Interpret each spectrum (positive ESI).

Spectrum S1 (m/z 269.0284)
peakList = [(144.9275, 41, "C4H2BrO+"), (156.9605, 67), (158.9628, 53), (181.9600, 365, "C7H5BrN+ (loss of C4H9NO)"), (182.9440, 766, "C7H4BrO+ (loss of C4H10N2)"), (183.9528, 353), (184.9420, 617), (199.9705, 999, "C7H7BrNO+ (loss of C4H7N)"), (200.9741, 73), (201.9684, 789), (251.0178, 73, "C11H12BrN2+ (loss of H2O)"), (253.0158, 63)]
Result: Likely formula C11H13BrN2O ([M+H]+, ion C11H14BrN2O+). (p = 0.79).

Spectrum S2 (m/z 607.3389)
peakList = [(174.0892, 45), (190.0861, 203, "C11H12NO2+"), (444.2755, 49, "C27H34N5O+"), (518.2549, 127, "C32H32N5O2+ (loss of C4H11NO)"), (519.2580, 44), (520.2695, 45, "C32H34N5O2+ (loss of C4H9NO)"), (536.2654, 140, "C32H34N5O3+ (loss of C4H9N)"), (537.2683, 49), (579.3441, 111, "C35H43N6O2+ (loss of CO)"), (580.3469, 53), (589.3282, 999, "C36H41N6O2+ (loss of H2O)"), (590.3315, 416), (591.3348, 78)]
Result: Best ion formula, uncertain: C36H43N6O3+. (p = 0.57).

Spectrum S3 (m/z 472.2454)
peakList = [(96.0809, 197, "C6H10N+"), (304.1192, 85, "C17H14N5O+"), (399.1924, 999, "C23H23N6O+ (loss of C3H7NO)"), (400.1957, 259), (427.1876, 65, "C24H23N6O2+ (loss of C2H7N)")]
Result: Best ion formula, uncertain: C26H30N7O2+. (p = 0.74).
